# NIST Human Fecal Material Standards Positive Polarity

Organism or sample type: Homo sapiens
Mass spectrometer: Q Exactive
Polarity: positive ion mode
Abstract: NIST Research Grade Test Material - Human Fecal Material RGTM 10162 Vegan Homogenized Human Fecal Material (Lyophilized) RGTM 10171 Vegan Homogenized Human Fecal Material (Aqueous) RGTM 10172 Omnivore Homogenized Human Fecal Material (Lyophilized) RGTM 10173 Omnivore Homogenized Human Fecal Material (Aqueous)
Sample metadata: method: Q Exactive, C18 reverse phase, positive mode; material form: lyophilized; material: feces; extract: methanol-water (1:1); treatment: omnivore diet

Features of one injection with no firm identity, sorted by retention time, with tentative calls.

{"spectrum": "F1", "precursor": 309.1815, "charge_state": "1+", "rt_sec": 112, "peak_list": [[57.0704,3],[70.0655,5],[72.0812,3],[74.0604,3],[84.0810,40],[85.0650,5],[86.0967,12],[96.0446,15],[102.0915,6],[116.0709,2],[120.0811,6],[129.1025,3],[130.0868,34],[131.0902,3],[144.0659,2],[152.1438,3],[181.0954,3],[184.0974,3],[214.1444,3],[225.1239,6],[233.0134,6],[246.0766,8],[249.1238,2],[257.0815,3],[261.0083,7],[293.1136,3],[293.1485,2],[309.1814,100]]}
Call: Ion formula probably C16H25N2O4+. Estimated probability 0.64.
Assigned peaks: 57.0704 C4H9+; 70.0655 C4H8N+; 72.0812 C4H10N+; 74.0604 C3H8NO+; 84.0810 C5H10N+; 85.0650 C5H9O+; 86.0967 C5H12N+; 96.0446 C5H6NO+; 102.0915 C5H12NO+; 116.0709 C5H10NO2+; 120.0811 C8H10N+; 129.1025 C6H13N2O+; 130.0868 C6H12NO2+; 144.0659 C6H10NO3+; 152.1438 C10H18N+; 184.0974 C9H14NO3+; 214.1444 C11H20NO3+; 225.1239 C11H17N2O3+; 249.1238 C13H17N2O3+; 309.1814 precursor

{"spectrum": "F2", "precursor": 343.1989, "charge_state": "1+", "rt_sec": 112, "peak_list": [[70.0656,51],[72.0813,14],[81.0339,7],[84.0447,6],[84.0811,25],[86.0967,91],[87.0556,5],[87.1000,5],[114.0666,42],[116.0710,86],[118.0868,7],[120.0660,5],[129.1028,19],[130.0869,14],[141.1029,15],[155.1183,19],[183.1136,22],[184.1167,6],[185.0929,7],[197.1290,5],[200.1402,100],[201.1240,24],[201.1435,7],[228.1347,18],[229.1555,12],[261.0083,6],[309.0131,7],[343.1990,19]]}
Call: Tentatively Asn-Leu-Pro, CC(C)CC(NC(=O)C(N)CC(N)=O)C(=O)N1CCCC1C(=O)O or a related isomer (C15H26N4O5, [M+H]+). Class: Carboxylic acids and derivatives. Estimated probability 0.52.
Ranked candidates for C15H26N4O5 [M+H]+: Asn-Ile-Pro, CCC(C)C(NC(=O)C(N)CC(N)=O)C(=O)N1CCCC1C(=O)O: 27%; Asn-Leu-Pro, CC(C)CC(NC(=O)C(N)CC(N)=O)C(=O)N1CCCC1C(=O)O: 9%; not listed: 64%
Assigned peaks: 70.0656 C4H8N+; 72.0813 C4H10N+; 81.0339 C5H5O+; 84.0447 C4H6NO+; 84.0811 C5H10N+; 86.0967 C5H12N+; 87.0556 C3H7N2O+; 114.0666 C4H8N3O+; 116.0710 C5H10NO2+; 118.0868 C5H12NO2+; 120.0660 C4H10NO3+; 129.1028 C6H13N2O+; 130.0869 C6H12NO2+; 141.1029 C7H13N2O+; 155.1183 C8H15N2O+; 183.1136 C9H15N2O2+; 185.0929 C8H13N2O3+; 197.1290 C10H17N2O2+; 200.1402 C9H18N3O2+; 201.1240 C9H17N2O3+; 228.1347 C10H18N3O3+; 229.1555 C11H21N2O3+; 343.1990 precursor

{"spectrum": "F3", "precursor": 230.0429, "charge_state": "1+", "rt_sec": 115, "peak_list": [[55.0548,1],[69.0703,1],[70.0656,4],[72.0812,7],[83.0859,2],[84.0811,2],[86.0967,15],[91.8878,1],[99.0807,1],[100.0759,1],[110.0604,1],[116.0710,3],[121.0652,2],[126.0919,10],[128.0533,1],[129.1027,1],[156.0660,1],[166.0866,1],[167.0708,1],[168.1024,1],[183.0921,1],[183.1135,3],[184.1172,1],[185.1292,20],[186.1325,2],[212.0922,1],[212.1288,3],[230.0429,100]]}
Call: The ion is C10H9NNaO4+. Another ion of the same compound would help confirm this.

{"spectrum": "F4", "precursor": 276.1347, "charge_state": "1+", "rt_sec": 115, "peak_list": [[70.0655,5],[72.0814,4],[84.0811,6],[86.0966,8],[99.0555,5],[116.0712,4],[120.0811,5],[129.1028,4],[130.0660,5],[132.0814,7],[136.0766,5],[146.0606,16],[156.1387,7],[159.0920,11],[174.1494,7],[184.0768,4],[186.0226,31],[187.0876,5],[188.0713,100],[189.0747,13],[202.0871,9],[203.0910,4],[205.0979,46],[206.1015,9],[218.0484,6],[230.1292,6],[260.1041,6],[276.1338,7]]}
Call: [M+H]+ of C14H17N3O3; probably Alanyl-tryptophan, CC(N)C(=O)NC(Cc1c[nH]c2ccccc12)C(=O)O or a near isomer. Class: Carboxylic acids and derivatives. Estimated probability 0.70.
Ranked candidates for C14H17N3O3 [M+H]+: Alanyl-tryptophan, CC(N)C(=O)NC(Cc1c[nH]c2ccccc12)C(=O)O: 70%; not listed: 30%
Assigned peaks: 70.0655 C4H8N+; 84.0811 C5H10N+; 86.0966 C5H12N+; 99.0555 C4H7N2O+; 116.0712 C5H10NO2+; 120.0811 C8H10N+; 130.0660 C9H8N+; 132.0814 C9H10N+; 136.0766 C8H10NO+; 146.0606 C9H8NO+; 159.0920 C10H11N2+; 184.0768 C12H10NO+; 187.0876 C11H11N2O+; 188.0713 C11H10NO2+; 202.0871 C12H12NO2+; 205.0979 C11H13N2O2+; 230.1292 C13H16N3O+; 260.1041 C13H14N3O3+; 276.1338 precursor

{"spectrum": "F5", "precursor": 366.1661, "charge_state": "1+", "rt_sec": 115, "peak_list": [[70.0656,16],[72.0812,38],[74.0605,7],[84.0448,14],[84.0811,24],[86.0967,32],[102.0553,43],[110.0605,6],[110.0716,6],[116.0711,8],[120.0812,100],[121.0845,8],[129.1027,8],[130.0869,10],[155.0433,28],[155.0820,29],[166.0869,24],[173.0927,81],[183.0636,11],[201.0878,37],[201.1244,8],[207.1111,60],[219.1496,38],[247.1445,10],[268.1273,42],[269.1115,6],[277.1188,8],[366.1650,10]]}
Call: Tentatively Glu-Ala-Phe, CC(NC(=O)C(N)CCC(=O)O)C(=O)NC(Cc1ccccc1)C(=O)O or a related isomer (C17H23N3O6, [M+H]+). Estimated probability 0.52.
Ranked candidates for C17H23N3O6 [M+H]+: Glu-Ala-Phe, CC(NC(=O)C(N)CCC(=O)O)C(=O)NC(Cc1ccccc1)C(=O)O: 42%; not listed: 58%
Assigned peaks: 70.0656 C4H8N+; 72.0812 C4H10N+; 74.0605 C3H8NO+; 84.0448 C4H6NO+; 84.0811 C5H10N+; 86.0967 C5H12N+; 102.0553 C4H8NO2+; 110.0605 C6H8NO+; 110.0716 C5H8N3+; 116.0711 C5H10NO2+; 120.0812 C8H10N+; 129.1027 C6H13N2O+; 130.0869 C6H12NO2+; 155.0820 C7H11N2O2+; 166.0869 C9H12NO2+; 173.0927 C7H13N2O3+; 183.0636 C7H9N3O3+•; 201.0878 C8H13N2O4+; 201.1244 C9H17N2O3+; 219.1496 C13H19N2O+; 247.1445 C14H19N2O2+; 277.1188 C14H17N2O4+; 366.1650 precursor

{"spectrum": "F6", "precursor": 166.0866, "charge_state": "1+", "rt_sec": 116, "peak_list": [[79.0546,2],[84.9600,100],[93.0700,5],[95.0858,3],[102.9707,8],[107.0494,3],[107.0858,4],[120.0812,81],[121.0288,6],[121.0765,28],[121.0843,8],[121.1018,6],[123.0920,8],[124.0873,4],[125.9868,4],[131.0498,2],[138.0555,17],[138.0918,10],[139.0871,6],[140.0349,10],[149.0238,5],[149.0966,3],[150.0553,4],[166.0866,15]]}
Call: The ion is C9H12NO2+. May be an in-source fragment.

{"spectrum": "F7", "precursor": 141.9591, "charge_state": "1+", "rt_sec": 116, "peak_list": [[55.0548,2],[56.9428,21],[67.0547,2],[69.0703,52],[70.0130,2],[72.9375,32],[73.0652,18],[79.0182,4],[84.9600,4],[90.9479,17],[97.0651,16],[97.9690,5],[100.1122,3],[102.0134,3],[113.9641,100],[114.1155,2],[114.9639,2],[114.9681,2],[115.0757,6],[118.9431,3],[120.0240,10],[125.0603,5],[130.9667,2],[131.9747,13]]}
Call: Reads as inorganic or metal-containing ion. Estimated probability 0.80.

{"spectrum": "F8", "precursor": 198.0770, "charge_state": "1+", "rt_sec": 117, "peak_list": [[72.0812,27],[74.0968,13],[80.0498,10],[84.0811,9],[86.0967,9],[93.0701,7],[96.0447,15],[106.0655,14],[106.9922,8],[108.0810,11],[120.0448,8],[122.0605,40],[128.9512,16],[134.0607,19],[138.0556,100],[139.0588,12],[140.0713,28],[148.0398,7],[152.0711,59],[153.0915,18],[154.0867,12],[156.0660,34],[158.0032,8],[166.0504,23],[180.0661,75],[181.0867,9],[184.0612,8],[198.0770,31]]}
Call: Ion formula probably C9H12NO4+. This spectrum alone may not be enough to confirm it. Estimated probability 0.79.
Assigned peaks: 80.0498 C5H6N+; 84.0811 C5H10N+; 93.0701 C7H9+; 96.0447 C5H6NO+; 106.0655 C7H8N+; 108.0810 C7H10N+; 120.0448 C7H6NO+; 122.0605 C7H8NO+; 134.0607 C8H8NO+; 138.0556 C7H8NO2+; 140.0713 C7H10NO2+; 148.0398 C8H6NO2+; 152.0711 C8H10NO2+; 154.0867 C8H12NO2+; 156.0660 C7H10NO3+; 166.0504 C8H8NO3+; 180.0661 C9H10NO3+; 184.0612 C8H10NO4+; 198.0770 precursor

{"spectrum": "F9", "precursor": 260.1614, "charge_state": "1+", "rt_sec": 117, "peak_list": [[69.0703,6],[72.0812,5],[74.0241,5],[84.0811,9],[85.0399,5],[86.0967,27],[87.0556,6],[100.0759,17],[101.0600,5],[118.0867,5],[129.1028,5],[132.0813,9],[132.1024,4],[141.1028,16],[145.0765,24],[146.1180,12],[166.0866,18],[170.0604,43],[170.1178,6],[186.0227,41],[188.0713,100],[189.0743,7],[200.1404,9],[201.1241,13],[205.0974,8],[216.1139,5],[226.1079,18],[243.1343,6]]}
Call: Ion formula probably C11H22N3O4+. Some main peaks are unassigned, so the spectrum may be mixed.

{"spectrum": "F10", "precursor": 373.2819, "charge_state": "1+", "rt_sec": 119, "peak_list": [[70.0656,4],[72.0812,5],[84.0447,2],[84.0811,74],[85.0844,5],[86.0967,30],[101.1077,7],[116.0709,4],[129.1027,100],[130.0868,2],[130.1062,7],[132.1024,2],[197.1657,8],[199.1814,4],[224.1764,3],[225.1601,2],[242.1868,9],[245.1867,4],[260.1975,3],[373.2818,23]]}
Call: Tentatively Leu-Lys-Leu, CC(C)CC(N)C(=O)NC(CCCCN)C(=O)NC(CC(C)C)C(=O)O or a related isomer (C18H36N4O4, [M+H]+). Class: Polypeptides. Estimated probability 0.52.
Assigned peaks: 72.0812 C4H10N+; 84.0811 C5H10N+; 86.0967 C5H12N+; 101.1077 C5H13N2+; 129.1027 C6H13N2O+; 197.1657 C11H21N2O+; 199.1814 C11H23N2O+; 242.1868 C12H24N3O2+; 245.1867 C12H25N2O3+; 373.2818 precursor

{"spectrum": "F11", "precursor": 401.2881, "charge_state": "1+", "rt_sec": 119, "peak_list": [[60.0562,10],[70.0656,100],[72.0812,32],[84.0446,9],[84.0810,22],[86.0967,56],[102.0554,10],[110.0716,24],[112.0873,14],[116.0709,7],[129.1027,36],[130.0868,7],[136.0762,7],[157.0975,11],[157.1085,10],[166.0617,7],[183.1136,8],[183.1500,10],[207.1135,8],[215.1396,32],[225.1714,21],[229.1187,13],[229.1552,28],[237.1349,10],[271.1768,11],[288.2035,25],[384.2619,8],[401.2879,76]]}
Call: C18H37N6O4+; most likely C18H36N6O4 as [M+H]+. No structure assigned. Class: Polypeptides. Estimated probability 0.95.
Ranked candidates for C18H36N6O4 [M+H]+: Arg-Ile-Ile, CCC(C)C(NC(=O)C(NC(=O)C(N)CCCN=C(N)N)C(C)CC)C(=O)O: 8%; Arg-Ile-Leu, CCC(C)C(NC(=O)C(N)CCCN=C(N)N)C(=O)NC(CC(C)C)C(=O)O: 4%; Arg-Leu-Ile, CCC(C)C(NC(=O)C(CC(C)C)NC(=O)C(N)CCCN=C(N)N)C(=O)O: 4%; not listed: 84%
Assigned peaks: 70.0656 C4H8N+; 72.0812 C4H10N+; 84.0446 C4H6NO+; 84.0810 C5H10N+; 86.0967 C5H12N+; 102.0554 C4H8NO2+; 110.0716 C5H8N3+; 112.0873 C5H10N3+; 116.0709 C5H10NO2+; 129.1027 C6H13N2O+; 130.0868 C6H12NO2+; 136.0762 C8H10NO+; 157.0975 C7H13N2O2+; 157.1085 C6H13N4O+; 166.0617 C7H8N3O2+; 183.1136 C9H15N2O2+; 183.1500 C10H19N2O+; 207.1135 C11H15N2O2+; 215.1396 C10H19N2O3+; 225.1714 C11H21N4O+; 229.1187 C10H17N2O4+; 229.1552 C11H21N2O3+; 271.1768 C12H23N4O3+; 288.2035 C12H26N5O3+; 384.2619 C18H34N5O4+; 401.2879 precursor

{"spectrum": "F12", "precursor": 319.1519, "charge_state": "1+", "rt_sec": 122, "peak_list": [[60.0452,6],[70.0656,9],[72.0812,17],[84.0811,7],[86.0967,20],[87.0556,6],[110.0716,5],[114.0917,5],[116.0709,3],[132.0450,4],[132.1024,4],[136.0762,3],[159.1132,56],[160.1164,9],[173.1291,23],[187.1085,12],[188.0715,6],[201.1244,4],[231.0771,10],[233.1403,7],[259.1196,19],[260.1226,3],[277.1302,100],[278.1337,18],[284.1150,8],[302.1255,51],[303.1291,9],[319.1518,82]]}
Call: Ion formula probably C14H19N6O3+. A better scan would help confirm this. Estimated probability 0.75.
Assigned peaks: 60.0452 C2H6NO+; 70.0656 C4H8N+; 72.0812 C4H10N+; 84.0811 C5H10N+; 86.0967 C5H12N+; 87.0556 C3H7N2O+; 110.0716 C5H8N3+; 114.0917 C6H12NO+; 132.0450 C8H6NO+; 132.1024 C6H14NO2+; 159.1132 C7H15N2O2+; 187.1085 C8H15N2O3+; 188.0715 C11H10NO2+; 231.0771 C12H11N2O3+; 233.1403 C12H17N4O+; 259.1196 C13H15N4O2+; 277.1302 C13H17N4O3+; 284.1150 C14H14N5O2+; 302.1255 C14H16N5O3+; 319.1518 precursor

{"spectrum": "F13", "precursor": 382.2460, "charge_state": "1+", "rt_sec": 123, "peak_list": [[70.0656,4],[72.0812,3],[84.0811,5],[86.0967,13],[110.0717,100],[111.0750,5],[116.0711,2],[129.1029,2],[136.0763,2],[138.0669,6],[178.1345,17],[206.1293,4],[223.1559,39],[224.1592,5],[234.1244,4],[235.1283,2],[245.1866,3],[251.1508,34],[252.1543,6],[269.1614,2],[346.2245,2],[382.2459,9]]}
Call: Tentatively CCC(C)C(N)C(=O)NC(Cc1cnc[nH]1)C(=O)NC(CC(C)C)C(=O)O or a related isomer (C18H31N5O4, [M+H]+). Class: Polypeptides. Estimated probability 0.52.
Ranked candidates for C18H31N5O4 [M+H]+: CC(C)CC(N)C(=O)NC(Cc1cnc[nH]1)C(=O)NC(CC(C)C)C(=O)O: 15%; CCC(C)C(NC(=O)C(Cc1cnc[nH]1)NC(=O)C(N)CC(C)C)C(=O)O: 9%; CCC(C)C(N)C(=O)NC(Cc1cnc[nH]1)C(=O)NC(CC(C)C)C(=O)O: 5%; CCC(C)C(N)C(=O)NC(Cc1cnc[nH]1)C(=O)NC(C(=O)O)C(C)CC: 4%; not listed: 67%
Assigned peaks: 84.0811 C5H10N+; 86.0967 C5H12N+; 110.0717 C5H8N3+; 138.0669 C6H8N3O+; 178.1345 C10H16N3+; 223.1559 C11H19N4O+; 251.1508 C12H19N4O2+; 382.2459 precursor

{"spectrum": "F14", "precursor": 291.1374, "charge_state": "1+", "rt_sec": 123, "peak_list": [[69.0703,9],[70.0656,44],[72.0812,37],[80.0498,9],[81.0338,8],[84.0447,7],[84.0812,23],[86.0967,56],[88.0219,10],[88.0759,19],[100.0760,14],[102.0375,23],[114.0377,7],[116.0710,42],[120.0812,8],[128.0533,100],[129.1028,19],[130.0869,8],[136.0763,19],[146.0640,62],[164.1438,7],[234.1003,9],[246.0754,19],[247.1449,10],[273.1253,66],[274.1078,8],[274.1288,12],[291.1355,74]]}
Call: Low-mass fragments fit 164.1438 C11H18N+, 130.0869 C6H12NO2+, 129.1028 C6H13N2O+, 120.0812 C8H10N+, 116.0710 C5H10NO2+, 100.0760 C5H10NO+, 88.0759 C4H10NO+, 86.0967 C5H12N+, 84.0812 C5H10N+, 84.0447 C4H6NO+, 81.0338 C5H5O+, 80.0498 C5H6N+, 72.0812 C4H10N+, 70.0656 C4H8N+, 69.0703 C5H9+. Often a marker: 86.0967 (leucine or isoleucine immonium), 84.0812 (lysine or pipecolate immonium), 70.0656 (proline immonium); isomers are possible.

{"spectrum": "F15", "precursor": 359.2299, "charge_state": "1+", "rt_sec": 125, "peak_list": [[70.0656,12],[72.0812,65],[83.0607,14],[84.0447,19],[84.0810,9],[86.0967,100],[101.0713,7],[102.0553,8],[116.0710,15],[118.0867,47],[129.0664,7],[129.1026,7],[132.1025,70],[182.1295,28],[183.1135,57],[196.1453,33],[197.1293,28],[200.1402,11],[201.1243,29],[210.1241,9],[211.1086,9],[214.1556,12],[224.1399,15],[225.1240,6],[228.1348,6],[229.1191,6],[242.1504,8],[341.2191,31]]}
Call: Tentatively Gln-Val-Leu, CC(C)CC(NC(=O)C(NC(=O)C(N)CCC(N)=O)C(C)C)C(=O)O or a related isomer (C16H30N4O5, [M+H]+). Estimated probability 0.51.
Ranked candidates for C16H30N4O5 [M+H]+: Gln-Val-Leu, CC(C)CC(NC(=O)C(NC(=O)C(N)CCC(N)=O)C(C)C)C(=O)O: 33%; Gln-Val-Ile, CCC(C)C(NC(=O)C(NC(=O)C(N)CCC(N)=O)C(C)C)C(=O)O: 12%; not listed: 55%
Assigned peaks: 70.0656 C4H8N+; 72.0812 C4H10N+; 83.0607 C4H7N2+; 84.0447 C4H6NO+; 84.0810 C5H10N+; 86.0967 C5H12N+; 101.0713 C4H9N2O+; 102.0553 C4H8NO2+; 116.0710 C5H10NO2+; 118.0867 C5H12NO2+; 129.0664 C5H9N2O2+; 129.1026 C6H13N2O+; 132.1025 C6H14NO2+; 182.1295 C9H16N3O+; 183.1135 C9H15N2O2+; 196.1453 C10H18N3O+; 197.1293 C10H17N2O2+; 200.1402 C9H18N3O2+; 201.1243 C9H17N2O3+; 210.1241 C10H16N3O2+; 211.1086 C10H15N2O3+; 214.1556 C10H20N3O2+; 224.1399 C11H18N3O2+; 225.1240 C11H17N2O3+; 228.1348 C10H18N3O3+; 229.1191 C10H17N2O4+; 242.1504 C11H20N3O3+; 341.2191 C16H29N4O4+

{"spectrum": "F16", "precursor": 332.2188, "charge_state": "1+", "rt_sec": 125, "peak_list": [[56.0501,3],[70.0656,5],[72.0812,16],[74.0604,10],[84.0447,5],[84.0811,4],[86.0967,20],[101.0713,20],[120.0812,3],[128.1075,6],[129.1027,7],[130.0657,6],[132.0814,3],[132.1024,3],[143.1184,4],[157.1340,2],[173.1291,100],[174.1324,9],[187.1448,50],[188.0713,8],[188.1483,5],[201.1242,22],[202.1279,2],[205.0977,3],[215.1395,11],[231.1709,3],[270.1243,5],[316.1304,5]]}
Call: C15H30N3O5+; most likely C15H29N3O5 as [M+H]+. No structure assigned. Estimated probability 0.96.
Ranked candidates for C15H29N3O5 [M+H]+: Thr-Val-Leu, CC(C)CC(NC(=O)C(NC(=O)C(N)C(C)O)C(C)C)C(=O)O: 20%; Thr-Val-Ile, CCC(C)C(NC(=O)C(NC(=O)C(N)C(C)O)C(C)C)C(=O)O: 14%; not listed: 66%
Assigned peaks: 70.0656 C4H8N+; 72.0812 C4H10N+; 74.0604 C3H8NO+; 84.0447 C4H6NO+; 86.0967 C5H12N+; 101.0713 C4H9N2O+; 128.1075 C7H14NO+; 129.1027 C6H13N2O+; 130.0657 C9H8N+; 143.1184 C7H15N2O+; 173.1291 C8H17N2O2+; 187.1448 C9H19N2O2+; 201.1242 C9H17N2O3+; 215.1395 C10H19N2O3+

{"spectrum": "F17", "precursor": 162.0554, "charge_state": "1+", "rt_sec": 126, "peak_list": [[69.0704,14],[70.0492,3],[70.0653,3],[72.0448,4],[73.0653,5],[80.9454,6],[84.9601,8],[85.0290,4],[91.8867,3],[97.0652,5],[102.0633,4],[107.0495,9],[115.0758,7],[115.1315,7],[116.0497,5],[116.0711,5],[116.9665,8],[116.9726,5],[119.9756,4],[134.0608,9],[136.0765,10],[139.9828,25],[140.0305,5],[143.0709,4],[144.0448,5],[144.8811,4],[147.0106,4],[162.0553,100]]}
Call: C9H8NO2+; most likely C9H7NO2 as [M+H]+. No structure assigned.

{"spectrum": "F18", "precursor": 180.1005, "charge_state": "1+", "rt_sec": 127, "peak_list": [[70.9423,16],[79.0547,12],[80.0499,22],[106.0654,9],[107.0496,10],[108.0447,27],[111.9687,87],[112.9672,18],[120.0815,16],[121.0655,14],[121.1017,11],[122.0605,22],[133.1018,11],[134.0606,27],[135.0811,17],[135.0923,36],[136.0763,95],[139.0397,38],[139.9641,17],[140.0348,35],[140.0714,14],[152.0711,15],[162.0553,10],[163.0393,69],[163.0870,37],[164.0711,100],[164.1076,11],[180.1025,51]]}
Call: C10H14NO2+; most likely C10H13NO2 as [M+H]+. No structure assigned. Estimated probability 0.84.
Assigned peaks: 79.0547 C6H7+; 80.0499 C5H6N+; 106.0654 C7H8N+; 107.0496 C7H7O+; 108.0447 C6H6NO+; 120.0815 C8H10N+; 121.0655 C8H9O+; 121.1017 C9H13+; 122.0605 C7H8NO+; 134.0606 C8H8NO+; 135.0811 C9H11O+; 136.0763 C8H10NO+; 140.0714 C7H10NO2+; 152.0711 C8H10NO2+; 164.0711 C9H10NO2+; 180.1025 precursor

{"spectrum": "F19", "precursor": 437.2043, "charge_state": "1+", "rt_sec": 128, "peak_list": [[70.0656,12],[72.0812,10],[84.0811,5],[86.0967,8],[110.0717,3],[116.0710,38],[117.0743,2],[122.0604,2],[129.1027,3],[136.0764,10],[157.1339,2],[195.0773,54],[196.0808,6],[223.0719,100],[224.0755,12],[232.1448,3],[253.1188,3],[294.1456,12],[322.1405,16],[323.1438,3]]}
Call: Ion formula probably C20H29N4O7+. Estimated probability 0.58.
Assigned peaks: 70.0656 C4H8N+; 72.0812 C4H10N+; 84.0811 C5H10N+; 86.0967 C5H12N+; 116.0710 C5H10NO2+; 136.0764 C8H10NO+; 195.0773 C9H11N2O3+; 223.0719 C10H11N2O4+; 294.1456 C14H20N3O4+; 322.1405 C15H20N3O5+
